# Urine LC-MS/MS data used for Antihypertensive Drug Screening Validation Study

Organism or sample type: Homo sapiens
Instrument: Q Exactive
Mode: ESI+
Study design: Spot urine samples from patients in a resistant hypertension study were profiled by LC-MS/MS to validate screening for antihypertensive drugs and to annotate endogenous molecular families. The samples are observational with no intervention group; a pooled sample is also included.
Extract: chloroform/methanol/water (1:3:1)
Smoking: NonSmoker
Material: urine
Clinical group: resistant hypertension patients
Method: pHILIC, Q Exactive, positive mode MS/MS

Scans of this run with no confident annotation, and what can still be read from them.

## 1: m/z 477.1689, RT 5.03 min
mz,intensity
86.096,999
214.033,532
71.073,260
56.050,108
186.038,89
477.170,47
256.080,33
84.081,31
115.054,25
By mass alone: 86.096 C5H12N+, 56.050 C3H6N+. Possible markers: 86.096 (leucine or isoleucine immonium).

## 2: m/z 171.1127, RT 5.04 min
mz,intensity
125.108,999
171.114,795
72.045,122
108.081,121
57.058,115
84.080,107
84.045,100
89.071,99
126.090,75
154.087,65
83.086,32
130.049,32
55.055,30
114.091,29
By mass alone: 108.081 C7H10N+, 89.071 C3H9N2O+, 84.080 C5H10N+, 84.045 C4H6NO+, 72.045 C3H6NO+.

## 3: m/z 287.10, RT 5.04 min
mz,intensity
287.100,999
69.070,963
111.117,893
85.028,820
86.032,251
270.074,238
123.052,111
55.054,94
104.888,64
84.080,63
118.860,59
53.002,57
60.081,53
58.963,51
By mass alone: 85.028 C4H5O2+, 84.080 C5H10N+, 69.070 C5H9+, 60.081 C3H10N+, 55.054 C4H7+. Possible markers: 85.028 (the acylcarnitine marker).

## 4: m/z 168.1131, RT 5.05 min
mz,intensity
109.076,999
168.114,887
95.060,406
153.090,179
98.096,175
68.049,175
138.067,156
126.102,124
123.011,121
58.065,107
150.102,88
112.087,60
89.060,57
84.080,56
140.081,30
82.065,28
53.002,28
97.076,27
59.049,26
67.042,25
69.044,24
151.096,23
By mass alone: 150.102 C8H12N3+, 112.087 C5H10N3+, 98.096 C6H12N+, 95.060 C5H7N2+, 89.060 C4H9O2+, 84.080 C5H10N+, 68.049 C4H6N+, 58.065 C3H8N+.

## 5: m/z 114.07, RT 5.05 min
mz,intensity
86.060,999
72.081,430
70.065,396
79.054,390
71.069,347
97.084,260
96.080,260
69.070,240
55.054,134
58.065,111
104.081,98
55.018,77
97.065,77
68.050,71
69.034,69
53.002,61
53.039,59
No confident match or formula.

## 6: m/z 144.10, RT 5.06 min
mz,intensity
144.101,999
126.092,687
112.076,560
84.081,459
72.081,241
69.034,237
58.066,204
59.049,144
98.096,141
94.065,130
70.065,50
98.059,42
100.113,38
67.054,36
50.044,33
By mass alone: 98.096 C6H12N+, 72.081 C4H10N+, 70.065 C4H8N+, 69.034 C4H5O+.

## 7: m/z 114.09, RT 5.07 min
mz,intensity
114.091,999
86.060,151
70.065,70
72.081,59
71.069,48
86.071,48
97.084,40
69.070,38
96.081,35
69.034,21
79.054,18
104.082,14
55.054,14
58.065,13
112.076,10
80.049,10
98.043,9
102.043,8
By mass alone: 112.076 C6H10NO+, 96.081 C6H10N+, 86.071 C3H8N3+, 86.060 C4H8NO+, 72.081 C4H10N+, 70.065 C4H8N+, 69.070 C5H9+, 69.034 C4H5O+, 58.065 C3H8N+, 55.054 C4H7+. Possible markers: 70.065 (proline immonium).

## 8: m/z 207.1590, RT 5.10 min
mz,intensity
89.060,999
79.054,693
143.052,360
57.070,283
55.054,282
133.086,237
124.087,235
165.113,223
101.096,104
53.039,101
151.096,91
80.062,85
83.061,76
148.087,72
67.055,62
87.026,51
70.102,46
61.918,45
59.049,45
By mass alone: 165.113 C8H13N4+, 148.087 C8H10N3+, 133.086 C6H13O3+, 124.087 C6H10N3+, 101.096 C6H13O+, 89.060 C4H9O2+, 83.061 C4H7N2+, 57.070 C4H9+. Possible markers: 133.086 (polyethylene glycol unit), 89.060 (polyethylene glycol unit).

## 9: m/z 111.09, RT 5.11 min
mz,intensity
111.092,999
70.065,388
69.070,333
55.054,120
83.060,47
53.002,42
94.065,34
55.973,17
By mass alone: 94.065 C6H8N+, 83.060 C4H7N2+, 70.065 C4H8N+, 69.070 C5H9+, 55.054 C4H7+. Possible markers: 70.065 (proline immonium).

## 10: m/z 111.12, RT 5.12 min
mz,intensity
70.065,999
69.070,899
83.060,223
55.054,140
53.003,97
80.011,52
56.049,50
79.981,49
No annotation.

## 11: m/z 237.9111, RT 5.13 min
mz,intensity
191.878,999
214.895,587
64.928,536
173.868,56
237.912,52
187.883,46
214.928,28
Reads as inorganic or metal-containing ion. (p = 0.80)

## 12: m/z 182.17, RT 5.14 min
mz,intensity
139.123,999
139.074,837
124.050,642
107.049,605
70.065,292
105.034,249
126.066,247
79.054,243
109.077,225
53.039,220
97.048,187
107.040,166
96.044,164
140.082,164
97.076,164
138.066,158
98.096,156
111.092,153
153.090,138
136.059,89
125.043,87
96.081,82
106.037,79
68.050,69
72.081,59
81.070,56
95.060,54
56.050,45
No annotation.

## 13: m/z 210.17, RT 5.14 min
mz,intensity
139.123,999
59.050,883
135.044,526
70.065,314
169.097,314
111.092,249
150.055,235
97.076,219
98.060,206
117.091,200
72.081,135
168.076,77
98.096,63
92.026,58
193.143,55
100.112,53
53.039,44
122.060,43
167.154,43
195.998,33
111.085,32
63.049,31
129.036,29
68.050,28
By mass alone: 139.123 C8H15N2+, 111.092 C6H11N2+, 97.076 C5H9N2+.

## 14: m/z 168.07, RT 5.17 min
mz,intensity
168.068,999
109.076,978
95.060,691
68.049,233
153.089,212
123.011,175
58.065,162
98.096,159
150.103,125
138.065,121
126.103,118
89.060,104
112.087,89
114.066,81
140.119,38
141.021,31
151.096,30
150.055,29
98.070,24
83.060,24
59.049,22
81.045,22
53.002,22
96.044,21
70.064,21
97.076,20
By mass alone: 109.076 C6H9N2+, 95.060 C5H7N2+, 89.060 C4H9O2+, 58.065 C3H8N+.

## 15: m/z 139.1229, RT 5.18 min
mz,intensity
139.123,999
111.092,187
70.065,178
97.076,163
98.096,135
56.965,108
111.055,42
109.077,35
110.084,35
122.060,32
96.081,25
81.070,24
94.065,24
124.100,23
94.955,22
The ion at 70.065 would be the monomer if this is a proton-bound dimer. By mass alone: 111.092 C6H11N2+, 98.096 C6H12N+, 97.076 C5H9N2+, 96.081 C6H10N+, 94.065 C6H8N+, 81.070 C6H9+, 70.065 C4H8N+. Possible markers: 70.065 (proline immonium).

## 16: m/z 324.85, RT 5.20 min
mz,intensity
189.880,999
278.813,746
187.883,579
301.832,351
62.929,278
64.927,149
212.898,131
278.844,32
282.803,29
Reads as inorganic or metal-containing ion. (p = 0.80)

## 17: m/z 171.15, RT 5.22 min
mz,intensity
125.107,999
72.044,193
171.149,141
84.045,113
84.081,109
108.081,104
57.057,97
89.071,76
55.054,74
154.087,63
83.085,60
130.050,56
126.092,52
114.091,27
By mass alone: 126.092 C7H12NO+, 89.071 C3H9N2O+, 84.081 C5H10N+, 84.045 C4H6NO+, 83.085 C6H11+, 72.044 C3H6NO+, 55.054 C4H7+.

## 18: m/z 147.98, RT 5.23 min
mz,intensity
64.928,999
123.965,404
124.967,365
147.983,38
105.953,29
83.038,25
Reads as inorganic or metal-containing ion. (p = 0.80)

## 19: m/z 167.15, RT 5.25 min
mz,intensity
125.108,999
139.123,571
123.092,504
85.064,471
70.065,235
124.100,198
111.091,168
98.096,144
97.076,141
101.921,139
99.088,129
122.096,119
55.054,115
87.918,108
Unassigned.
